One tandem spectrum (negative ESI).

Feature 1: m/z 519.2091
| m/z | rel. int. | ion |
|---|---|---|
| 59.0138 | 999 | C2H3O2- |
| 375.1665 | 639 | C17H27O9- |
| 71.0138 | 460 | C3H3O2- |
| 101.0244 | 450 | C4H5O3- |
| 417.1774 | 448 | C19H29O10- |
| 57.0345 | 372 | C3H5O- |
| 89.0244 | 293 | C3H5O3- |
| 73.0295 | 248 | C3H5O2- |
| 519.2085 | 198 | C23H35O13- (precursor) |
| 113.0244 | 143 | C5H5O3- |
Annotation?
Tentative composition C23H35O13-. CE 27.5.

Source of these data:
Species named by the depositors: Cycas revoluta
Mass spectrometer: Q Exactive
Study: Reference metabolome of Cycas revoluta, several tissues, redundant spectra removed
